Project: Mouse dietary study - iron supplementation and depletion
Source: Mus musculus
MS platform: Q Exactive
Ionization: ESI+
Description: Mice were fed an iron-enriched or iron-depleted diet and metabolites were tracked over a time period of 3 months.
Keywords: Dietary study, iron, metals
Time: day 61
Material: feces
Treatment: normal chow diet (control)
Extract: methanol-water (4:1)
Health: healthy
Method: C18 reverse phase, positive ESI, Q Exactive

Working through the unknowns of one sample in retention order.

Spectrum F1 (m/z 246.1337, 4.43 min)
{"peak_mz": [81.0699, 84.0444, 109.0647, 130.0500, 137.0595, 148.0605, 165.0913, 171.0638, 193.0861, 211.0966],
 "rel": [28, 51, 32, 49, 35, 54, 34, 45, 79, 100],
 "assignment": ["C6H9+", "C4H6NO+", "C7H9O+", "C5H8NO3+", "C8H9O2+", "C5H10NO4+ loss of C6H10O", "C10H13O2+ loss of CH7NO3", "", "C11H13O3+ loss of 2 H2O + NH3", "C11H15O4+ loss of H2O + NH3"]}
Tentative composition C11H20NO5+.

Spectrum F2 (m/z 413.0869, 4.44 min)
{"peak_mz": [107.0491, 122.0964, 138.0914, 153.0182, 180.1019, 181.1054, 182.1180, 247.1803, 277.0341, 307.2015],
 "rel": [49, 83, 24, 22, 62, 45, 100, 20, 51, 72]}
Low-mass fragments fit 138.0914 C8H12NO+, 122.0964 C8H12N+, 107.0491 C7H7O+.

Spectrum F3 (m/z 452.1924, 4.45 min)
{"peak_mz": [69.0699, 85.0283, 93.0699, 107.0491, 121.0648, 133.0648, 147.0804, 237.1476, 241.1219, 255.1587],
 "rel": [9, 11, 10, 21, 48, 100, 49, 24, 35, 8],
 "assignment": ["C5H9+", "C4H5O2+", "C7H9+", "C7H7O+", "C8H9O+", "C9H9O+", "C10H11O+", "C14H21O3+", "C16H17O2+", "C14H23O4+"]}
Tentative composition C22H30NO9+.

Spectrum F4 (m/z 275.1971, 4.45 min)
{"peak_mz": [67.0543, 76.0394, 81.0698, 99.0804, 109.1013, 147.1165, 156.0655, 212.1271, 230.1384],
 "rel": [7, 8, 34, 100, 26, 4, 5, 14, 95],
 "assignment": ["C5H7+", "C2H6NO2+", "C6H9+", "C6H11O+", "C8H13+", "C11H15+", "", "", "C11H20NO4+ loss of C2H7N"]}
Tentative composition C13H27N2O4+.

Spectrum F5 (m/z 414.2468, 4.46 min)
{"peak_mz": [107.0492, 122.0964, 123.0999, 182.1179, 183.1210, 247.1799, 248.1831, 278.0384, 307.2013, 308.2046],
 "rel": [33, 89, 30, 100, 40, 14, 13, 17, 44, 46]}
Tentative composition C24H33N2O4+. What was isolated is the M+1 isotope of that ion.

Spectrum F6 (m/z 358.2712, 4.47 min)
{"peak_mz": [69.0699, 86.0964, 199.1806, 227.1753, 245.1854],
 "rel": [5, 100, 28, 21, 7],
 "assignment": ["C5H9+", "C5H12N+", "C11H23N2O+", "C12H23N2O2+", "C12H25N2O3+"]}
C18H36N3O4+; most likely C18H35N3O4 as [M+H]+. No structure assigned.
Chance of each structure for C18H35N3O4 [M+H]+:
- Leu-leu-leu, CC(C)CC(N)C(=O)NC(CC(C)C)C(=O)NC(CC(C)C)C(=O)O: 0.15
- Ile-Ile-Ile, CCC(C)C(N)C(=O)NC(C(=O)NC(C(=O)O)C(C)CC)C(C)CC: 0.04
- other: 0.81

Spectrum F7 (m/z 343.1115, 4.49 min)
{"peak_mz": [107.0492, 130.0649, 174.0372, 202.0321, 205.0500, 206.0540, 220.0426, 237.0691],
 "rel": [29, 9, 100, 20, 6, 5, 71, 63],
 "assignment": ["C7H7O+", "C9H8N+", "C10H8NS+", "C11H8NOS+", "", "", "C11H10NO2S+", "C11H13N2O2S+"]}
Tentative composition C18H19N2O3S+.

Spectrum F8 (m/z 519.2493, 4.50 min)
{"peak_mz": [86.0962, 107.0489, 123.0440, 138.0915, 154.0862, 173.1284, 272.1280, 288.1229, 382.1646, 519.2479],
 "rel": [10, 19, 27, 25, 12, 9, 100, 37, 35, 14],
 "assignment": ["C5H12N+", "C7H7O+", "C7H7O2+", "C8H12NO+", "C8H12NO2+", "C8H17N2O2+", "C16H18NO3+", "C16H18NO4+", "C22H24NO5+", "precursor"]}
Tentative composition C30H35N2O6+.

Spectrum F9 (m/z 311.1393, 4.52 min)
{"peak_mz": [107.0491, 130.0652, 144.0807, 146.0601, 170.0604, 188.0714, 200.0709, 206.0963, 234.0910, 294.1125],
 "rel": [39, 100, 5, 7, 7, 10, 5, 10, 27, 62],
 "assignment": ["C7H7O+", "C9H8N+", "C10H10N+", "C9H8NO+", "C11H8NO+", "C11H10NO2+", "C12H10NO2+", "C15H12N+", "C16H12NO+ loss of C2H7NO2", "C18H16NO3+ loss of NH3"]}
[M+H]+ of C18H18N2O3; a weak lead is O=C(O)C(Cc1c[nH]c2ccccc12)NCc1ccc(O)cc1 or something close to it.
Chance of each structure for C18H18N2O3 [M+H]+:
- O=C(O)C(Cc1c[nH]c2ccccc12)NCc1ccc(O)cc1: 0.31
- other: 0.69

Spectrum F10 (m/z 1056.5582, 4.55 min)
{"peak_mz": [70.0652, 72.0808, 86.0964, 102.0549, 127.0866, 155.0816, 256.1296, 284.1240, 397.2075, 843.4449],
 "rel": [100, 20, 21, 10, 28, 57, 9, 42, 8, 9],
 "assignment": ["C4H8N+", "C4H10N+", "C5H12N+", "C4H8NO2+", "C6H11N2O+", "C7H11N2O2+", "", "C12H18N3O5+", "", ""]}
Tentative composition C46H78N11O17+.

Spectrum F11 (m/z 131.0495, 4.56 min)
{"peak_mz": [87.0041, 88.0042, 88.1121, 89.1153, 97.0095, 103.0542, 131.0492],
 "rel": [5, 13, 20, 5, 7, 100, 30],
 "assignment": ["", "", "", "", "", "C8H7+ loss of CO", "precursor"]}
Likely Cinnamic acid, O=C(O)C=Cc1ccccc1 (C9H8O2, [M+H-H2O]+).
Chance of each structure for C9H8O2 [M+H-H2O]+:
- Cinnamic acid, O=C(O)C=Cc1ccccc1: 0.73
- other: 0.27

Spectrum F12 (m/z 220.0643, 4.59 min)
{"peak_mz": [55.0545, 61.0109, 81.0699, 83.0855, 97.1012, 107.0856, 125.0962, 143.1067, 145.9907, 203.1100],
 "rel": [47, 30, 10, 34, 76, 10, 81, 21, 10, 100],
 "assignment": ["C4H7+", "C2H5S+", "C6H9+", "C6H11+", "C7H13+", "C8H11+", "C8H13O+ loss of HNO3S", "", "C4H4NO3S+ loss of C4H10O", ""]}
C8H14NO4S+; most likely C8H13NO4S as [M+H]+. No structure assigned. This scan alone may not settle the call.

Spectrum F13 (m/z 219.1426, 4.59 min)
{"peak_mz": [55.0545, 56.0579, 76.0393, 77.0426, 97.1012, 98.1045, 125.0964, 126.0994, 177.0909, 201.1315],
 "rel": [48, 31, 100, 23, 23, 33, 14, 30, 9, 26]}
Ion formula C10H20NO4+; adduct and structure open. What was isolated is the M+1 isotope of that ion.

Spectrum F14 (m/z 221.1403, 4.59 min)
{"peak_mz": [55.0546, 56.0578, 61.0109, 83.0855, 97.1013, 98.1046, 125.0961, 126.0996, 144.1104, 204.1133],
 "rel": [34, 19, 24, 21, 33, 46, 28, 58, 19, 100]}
Ion formula C10H22NO2S+; adduct and structure open. What was isolated is the M+1 isotope of that ion.

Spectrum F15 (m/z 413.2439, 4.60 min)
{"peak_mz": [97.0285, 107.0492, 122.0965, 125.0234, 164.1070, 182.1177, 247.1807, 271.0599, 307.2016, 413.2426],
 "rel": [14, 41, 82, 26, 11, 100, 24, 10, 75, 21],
 "assignment": ["C5H5O2+", "C7H7O+", "C8H12N+", "C6H5O3+", "C10H14NO+", "C10H16NO2+", "C15H23N2O+", "", "C17H27N2O3+", "precursor"]}
Tentative composition C24H33N2O4+.
